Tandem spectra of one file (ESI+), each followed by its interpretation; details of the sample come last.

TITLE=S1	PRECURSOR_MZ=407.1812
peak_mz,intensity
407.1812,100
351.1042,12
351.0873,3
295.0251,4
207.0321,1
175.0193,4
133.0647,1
The ion is C23H28NaO5+. Another ion of the same compound would help confirm this. Elutes at 1.0 min.

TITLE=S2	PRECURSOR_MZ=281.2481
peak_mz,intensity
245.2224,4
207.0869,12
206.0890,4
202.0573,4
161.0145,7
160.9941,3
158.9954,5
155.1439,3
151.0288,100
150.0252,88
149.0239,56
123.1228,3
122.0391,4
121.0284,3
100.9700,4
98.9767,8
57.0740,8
Ion formula probably C18H33O2+. This scan alone may not settle the call. Some main peaks are unassigned, so the spectrum may be mixed. Elutes at 1.1 min.

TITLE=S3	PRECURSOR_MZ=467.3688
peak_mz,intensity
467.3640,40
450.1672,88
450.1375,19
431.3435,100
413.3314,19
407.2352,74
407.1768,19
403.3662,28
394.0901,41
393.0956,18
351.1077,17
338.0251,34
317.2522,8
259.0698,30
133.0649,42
Ion formula probably C28H51O5+. This scan alone may not settle the call. Elutes at 1.0 min.

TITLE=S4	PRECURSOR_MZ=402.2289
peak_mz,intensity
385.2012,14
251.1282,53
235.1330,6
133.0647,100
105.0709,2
Ion formula probably C23H32NO5+. Elutes at 1.0 min.
Assigned peaks: 133.0647 = C9H9O+; 235.1330 = C14H19O3+; 251.1282 = C14H19O4+; 385.2012 = C23H29O5+

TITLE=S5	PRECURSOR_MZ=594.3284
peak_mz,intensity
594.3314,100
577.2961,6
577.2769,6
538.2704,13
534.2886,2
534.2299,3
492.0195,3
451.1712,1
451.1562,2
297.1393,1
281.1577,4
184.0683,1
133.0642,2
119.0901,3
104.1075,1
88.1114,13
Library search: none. No formula scored well. Mass differences fit C4H8 to 538.2704. Small ions: 104.1075 C5H14NO+, 88.1114 C5H14N+. Elutes at 1.0 min.

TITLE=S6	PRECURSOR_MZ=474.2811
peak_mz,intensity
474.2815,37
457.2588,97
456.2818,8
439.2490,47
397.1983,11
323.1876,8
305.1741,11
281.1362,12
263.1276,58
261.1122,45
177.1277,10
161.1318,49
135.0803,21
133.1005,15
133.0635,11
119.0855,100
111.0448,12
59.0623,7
Ion formula probably C27H40NO6+. Another ion of the same compound would help confirm this. Elutes at 1.0 min.
Assigned peaks: 111.0448 = C6H7O2+; 119.0855 = C9H11+; 133.1005 = C10H13+; 135.0803 = C9H11O+; 161.1318 = C12H17+; 177.1277 = C12H17O+; 261.1122 = C15H17O4+; 263.1276 = C15H19O4+; 281.1362 = C15H21O5+; 305.1741 = C18H25O4+; 397.1983 = C24H29O5+; 439.2490 = C27H35O5+; 457.2588 = C27H37O6+; 474.2815 = C27H40NO6+ precursor

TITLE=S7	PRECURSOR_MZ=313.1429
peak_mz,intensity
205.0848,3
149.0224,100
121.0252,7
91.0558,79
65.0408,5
[M+H]+ of C19H20O4; probably Benzyl butyl phthalate, CCCCOC(=O)c1ccccc1C(=O)OCc1ccccc1 or a near isomer. This scan alone may not settle the call. Elutes at 1.1 min.
Structure candidates for C19H20O4 [M+H]+, most likely first: Benzyl butyl phthalate, CCCCOC(=O)c1ccccc1C(=O)OCc1ccccc1 (80%); none of these (20%)
Assigned peaks: 149.0224 = C8H5O3+

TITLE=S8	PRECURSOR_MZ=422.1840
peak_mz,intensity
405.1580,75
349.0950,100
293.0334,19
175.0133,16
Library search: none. Candidate ion formulas, none certain: C24H28ClF3N+ 0.17. Mass differences fit NH3 to 405.1580. Elutes at 1.0 min.

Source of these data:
Sample origin: Homo sapiens
Clinical group: control
Material: plasma
Project: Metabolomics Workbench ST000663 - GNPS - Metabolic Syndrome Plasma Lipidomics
